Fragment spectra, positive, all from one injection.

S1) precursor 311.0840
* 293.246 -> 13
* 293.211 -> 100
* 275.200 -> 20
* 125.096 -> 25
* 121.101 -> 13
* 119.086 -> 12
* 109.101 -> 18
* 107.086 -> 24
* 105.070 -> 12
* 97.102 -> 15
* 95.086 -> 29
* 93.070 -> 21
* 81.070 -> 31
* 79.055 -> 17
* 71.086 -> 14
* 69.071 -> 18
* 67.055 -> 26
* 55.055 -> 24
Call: Low-mass fragments fit 119.086 C9H11+, 109.101 C8H13+, 107.086 C8H11+, 105.070 C8H9+, 97.102 C7H13+, 95.086 C7H11+, 93.070 C7H9+, 81.070 C6H9+, 79.055 C6H7+, 71.086 C5H11+, 69.071 C5H9+, 67.055 C5H7+, 55.055 C4H7+. It comes off at 6.0 min.

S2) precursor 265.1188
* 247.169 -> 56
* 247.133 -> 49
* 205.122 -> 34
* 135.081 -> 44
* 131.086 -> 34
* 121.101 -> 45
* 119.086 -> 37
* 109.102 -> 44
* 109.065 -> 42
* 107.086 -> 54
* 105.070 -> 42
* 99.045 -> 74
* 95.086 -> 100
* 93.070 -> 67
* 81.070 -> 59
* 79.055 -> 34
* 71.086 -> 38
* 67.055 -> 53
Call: The ion is C13H17N2O4+. This scan alone may not settle the call. Confidence 0.93. It comes off at 6.1 min.
Peak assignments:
- 67.055: C5H7+
- 71.086: C5H11+
- 79.055: C6H7+
- 81.070: C6H9+
- 93.070: C7H9+
- 95.086: C7H11+
- 99.045: C5H7O2+
- 105.070: C8H9+
- 107.086: C8H11+
- 109.065: C7H9O+
- 109.102: C8H13+
- 119.086: C9H11+
- 121.101: C9H13+
- 131.086: C10H11+
- 135.081: C9H11O+

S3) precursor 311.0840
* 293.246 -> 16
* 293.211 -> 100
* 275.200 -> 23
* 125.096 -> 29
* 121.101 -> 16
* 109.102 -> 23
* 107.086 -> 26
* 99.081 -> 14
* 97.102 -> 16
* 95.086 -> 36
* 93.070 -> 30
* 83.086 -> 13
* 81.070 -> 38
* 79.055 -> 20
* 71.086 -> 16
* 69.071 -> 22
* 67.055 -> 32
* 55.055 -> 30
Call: Low-mass fragments fit 109.102 C8H13+, 107.086 C8H11+, 97.102 C7H13+, 95.086 C7H11+, 93.070 C7H9+, 83.086 C6H11+, 81.070 C6H9+, 79.055 C6H7+, 71.086 C5H11+, 69.071 C5H9+, 67.055 C5H7+, 55.055 C4H7+. It comes off at 6.1 min.

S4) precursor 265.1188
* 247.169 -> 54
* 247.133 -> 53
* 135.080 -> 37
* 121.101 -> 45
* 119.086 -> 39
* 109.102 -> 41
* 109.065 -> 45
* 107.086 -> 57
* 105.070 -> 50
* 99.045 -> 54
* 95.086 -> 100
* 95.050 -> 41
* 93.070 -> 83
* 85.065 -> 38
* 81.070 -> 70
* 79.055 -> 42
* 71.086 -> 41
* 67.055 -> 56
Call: The ion is C13H17N2O4+. This scan alone may not settle the call. Confidence 0.93. It comes off at 6.1 min.
Peak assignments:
- 67.055: C5H7+
- 71.086: C5H11+
- 79.055: C6H7+
- 81.070: C6H9+
- 85.065: C5H9O+
- 93.070: C7H9+
- 95.050: C6H7O+
- 95.086: C7H11+
- 99.045: C5H7O2+
- 105.070: C8H9+
- 107.086: C8H11+
- 109.065: C7H9O+
- 109.102: C8H13+
- 119.086: C9H11+
- 121.101: C9H13+
- 135.080: C9H11O+

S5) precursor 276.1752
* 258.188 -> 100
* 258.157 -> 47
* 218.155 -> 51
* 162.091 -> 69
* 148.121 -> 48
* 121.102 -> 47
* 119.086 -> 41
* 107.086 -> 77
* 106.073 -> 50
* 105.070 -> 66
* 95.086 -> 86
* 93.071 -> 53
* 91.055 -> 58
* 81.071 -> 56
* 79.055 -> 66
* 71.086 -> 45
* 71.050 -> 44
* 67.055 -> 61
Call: Ion formula probably C20H22N+. This scan alone may not settle the call. It comes off at 6.1 min.

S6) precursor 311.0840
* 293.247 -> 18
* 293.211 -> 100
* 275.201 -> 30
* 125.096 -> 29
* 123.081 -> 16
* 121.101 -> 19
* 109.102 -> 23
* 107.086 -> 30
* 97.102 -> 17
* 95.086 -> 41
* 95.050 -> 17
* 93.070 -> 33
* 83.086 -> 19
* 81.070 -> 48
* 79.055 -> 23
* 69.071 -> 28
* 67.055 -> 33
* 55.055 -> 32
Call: Low-mass fragments fit 109.102 C8H13+, 107.086 C8H11+, 97.102 C7H13+, 95.086 C7H11+, 93.070 C7H9+, 83.086 C6H11+, 81.070 C6H9+, 79.055 C6H7+, 69.071 C5H9+, 67.055 C5H7+, 55.055 C4H7+. It comes off at 6.1 min.

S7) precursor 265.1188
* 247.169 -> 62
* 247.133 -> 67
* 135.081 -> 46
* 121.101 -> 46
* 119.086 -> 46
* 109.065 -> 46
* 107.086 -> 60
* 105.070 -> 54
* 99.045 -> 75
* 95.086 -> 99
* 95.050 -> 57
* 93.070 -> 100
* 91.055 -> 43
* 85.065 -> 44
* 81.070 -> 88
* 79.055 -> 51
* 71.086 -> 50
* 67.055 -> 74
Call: The ion is C13H17N2O4+. This scan alone may not settle the call. Confidence 0.93. It comes off at 6.1 min.
Peak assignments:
- 67.055: C5H7+
- 71.086: C5H11+
- 79.055: C6H7+
- 81.070: C6H9+
- 85.065: C5H9O+
- 91.055: C7H7+
- 93.070: C7H9+
- 95.050: C6H7O+
- 95.086: C7H11+
- 99.045: C5H7O2+
- 105.070: C8H9+
- 107.086: C8H11+
- 109.065: C7H9O+
- 119.086: C9H11+
- 121.101: C9H13+
- 135.081: C9H11O+

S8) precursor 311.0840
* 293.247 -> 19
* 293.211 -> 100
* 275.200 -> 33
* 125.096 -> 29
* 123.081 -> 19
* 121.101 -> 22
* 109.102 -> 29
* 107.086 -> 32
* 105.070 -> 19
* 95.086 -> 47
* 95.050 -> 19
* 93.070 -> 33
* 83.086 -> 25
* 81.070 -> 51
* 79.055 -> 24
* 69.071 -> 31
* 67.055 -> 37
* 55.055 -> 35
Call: Low-mass fragments fit 109.102 C8H13+, 107.086 C8H11+, 105.070 C8H9+, 95.086 C7H11+, 93.070 C7H9+, 83.086 C6H11+, 81.070 C6H9+, 79.055 C6H7+, 69.071 C5H9+, 67.055 C5H7+, 55.055 C4H7+. It comes off at 6.1 min.

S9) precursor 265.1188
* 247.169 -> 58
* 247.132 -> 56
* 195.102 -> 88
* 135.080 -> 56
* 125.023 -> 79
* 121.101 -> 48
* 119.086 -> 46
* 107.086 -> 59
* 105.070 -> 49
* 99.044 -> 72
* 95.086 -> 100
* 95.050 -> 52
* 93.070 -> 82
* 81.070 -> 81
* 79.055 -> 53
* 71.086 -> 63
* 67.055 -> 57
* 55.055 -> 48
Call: The ion is C13H17N2O4+. This scan alone may not settle the call. Confidence 0.93. It comes off at 6.1 min.
Peak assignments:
- 55.055: C4H7+
- 67.055: C5H7+
- 71.086: C5H11+
- 79.055: C6H7+
- 81.070: C6H9+
- 93.070: C7H9+
- 95.050: C6H7O+
- 95.086: C7H11+
- 99.044: C5H7O2+
- 105.070: C8H9+
- 107.086: C8H11+
- 119.086: C9H11+
- 121.101: C9H13+
- 125.023: C6H5O3+
- 135.080: C9H11O+
- 195.102: C11H15O3+

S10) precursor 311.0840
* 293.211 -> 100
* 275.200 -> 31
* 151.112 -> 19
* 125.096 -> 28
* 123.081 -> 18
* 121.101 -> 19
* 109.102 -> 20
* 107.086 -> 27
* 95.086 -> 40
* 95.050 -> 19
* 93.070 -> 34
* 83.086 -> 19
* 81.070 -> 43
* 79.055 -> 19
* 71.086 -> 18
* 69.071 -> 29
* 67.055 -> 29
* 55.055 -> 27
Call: Low-mass fragments fit 109.102 C8H13+, 107.086 C8H11+, 95.086 C7H11+, 93.070 C7H9+, 83.086 C6H11+, 81.070 C6H9+, 79.055 C6H7+, 71.086 C5H11+, 69.071 C5H9+, 67.055 C5H7+, 55.055 C4H7+. It comes off at 6.1 min.

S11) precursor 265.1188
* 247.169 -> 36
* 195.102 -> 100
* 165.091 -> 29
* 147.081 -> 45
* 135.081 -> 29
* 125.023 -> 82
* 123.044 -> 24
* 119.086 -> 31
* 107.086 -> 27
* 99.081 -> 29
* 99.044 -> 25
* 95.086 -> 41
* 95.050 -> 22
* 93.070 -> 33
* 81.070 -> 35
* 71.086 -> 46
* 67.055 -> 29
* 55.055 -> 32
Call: The ion is C13H17N2O4+. This scan alone may not settle the call. Confidence 0.93. It comes off at 6.1 min.
Peak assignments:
- 55.055: C4H7+
- 67.055: C5H7+
- 71.086: C5H11+
- 81.070: C6H9+
- 93.070: C7H9+
- 95.050: C6H7O+
- 95.086: C7H11+
- 99.044: C5H7O2+
- 99.081: C6H11O+
- 107.086: C8H11+
- 119.086: C9H11+
- 123.044: C7H7O2+
- 125.023: C6H5O3+
- 135.081: C9H11O+
- 147.081: C10H11O+
- 165.091: C10H13O2+
- 195.102: C11H15O3+

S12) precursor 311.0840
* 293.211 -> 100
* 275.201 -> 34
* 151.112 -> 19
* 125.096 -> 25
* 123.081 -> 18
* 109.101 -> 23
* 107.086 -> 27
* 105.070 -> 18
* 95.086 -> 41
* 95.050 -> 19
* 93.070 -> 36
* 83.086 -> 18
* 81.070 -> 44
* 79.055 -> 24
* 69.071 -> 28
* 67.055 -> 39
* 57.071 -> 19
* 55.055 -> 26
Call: Low-mass fragments fit 109.101 C8H13+, 107.086 C8H11+, 105.070 C8H9+, 95.086 C7H11+, 93.070 C7H9+, 83.086 C6H11+, 81.070 C6H9+, 79.055 C6H7+, 69.071 C5H9+, 67.055 C5H7+, 57.071 C4H9+, 55.055 C4H7+. It comes off at 6.1 min.

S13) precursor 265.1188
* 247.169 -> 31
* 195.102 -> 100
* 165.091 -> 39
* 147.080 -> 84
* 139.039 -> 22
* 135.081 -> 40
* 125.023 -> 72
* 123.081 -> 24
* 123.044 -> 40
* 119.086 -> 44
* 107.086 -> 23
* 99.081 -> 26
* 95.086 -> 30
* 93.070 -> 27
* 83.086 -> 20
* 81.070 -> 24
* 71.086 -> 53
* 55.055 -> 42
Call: The ion is C13H17N2O4+. This scan alone may not settle the call. Confidence 0.93. It comes off at 6.1 min.
Peak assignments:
- 55.055: C4H7+
- 71.086: C5H11+
- 81.070: C6H9+
- 83.086: C6H11+
- 93.070: C7H9+
- 95.086: C7H11+
- 99.081: C6H11O+
- 107.086: C8H11+
- 119.086: C9H11+
- 123.044: C7H7O2+
- 123.081: C8H11O+
- 125.023: C6H5O3+
- 135.081: C9H11O+
- 139.039: C7H7O3+
- 147.080: C10H11O+
- 165.091: C10H13O2+
- 195.102: C11H15O3+

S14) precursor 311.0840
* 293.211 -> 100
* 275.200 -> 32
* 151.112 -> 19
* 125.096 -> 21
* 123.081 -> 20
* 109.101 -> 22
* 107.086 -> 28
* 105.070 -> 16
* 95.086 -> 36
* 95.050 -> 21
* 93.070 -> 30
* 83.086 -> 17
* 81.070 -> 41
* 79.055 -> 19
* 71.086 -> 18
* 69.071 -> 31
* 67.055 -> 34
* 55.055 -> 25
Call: Low-mass fragments fit 109.101 C8H13+, 107.086 C8H11+, 105.070 C8H9+, 95.086 C7H11+, 93.070 C7H9+, 83.086 C6H11+, 81.070 C6H9+, 79.055 C6H7+, 71.086 C5H11+, 69.071 C5H9+, 67.055 C5H7+, 55.055 C4H7+. It comes off at 6.1 min.

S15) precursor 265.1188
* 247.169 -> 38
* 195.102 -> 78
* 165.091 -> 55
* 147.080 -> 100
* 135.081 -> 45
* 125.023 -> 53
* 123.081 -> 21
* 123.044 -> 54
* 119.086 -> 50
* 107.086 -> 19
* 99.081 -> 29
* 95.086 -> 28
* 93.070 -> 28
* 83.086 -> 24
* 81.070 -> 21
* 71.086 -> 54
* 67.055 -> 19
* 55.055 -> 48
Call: Ion formula probably C13H17N2O4+. Confidence 0.60. It comes off at 6.1 min.
Peak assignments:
- 55.055: C4H7+
- 67.055: C5H7+
- 71.086: C5H11+
- 81.070: C6H9+
- 83.086: C6H11+
- 93.070: C7H9+
- 95.086: C7H11+
- 99.081: C6H11O+
- 107.086: C8H11+
- 119.086: C9H11+
- 123.044: C7H7O2+
- 123.081: C8H11O+
- 125.023: C6H5O3+
- 135.081: C9H11O+
- 147.080: C10H11O+
- 165.091: C10H13O2+
- 195.102: C11H15O3+

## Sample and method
Source given for the study: chemicals
Mass spectrometer: Q Exactive Plus
Study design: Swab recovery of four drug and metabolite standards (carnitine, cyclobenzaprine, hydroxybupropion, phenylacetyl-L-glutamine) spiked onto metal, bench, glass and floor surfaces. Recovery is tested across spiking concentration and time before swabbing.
Run details: time: 45 min; dose: 0.000001 uM; setting: Metal surface; material: hydroxybupropion
Data set: Swabbing Project Massive Documents data
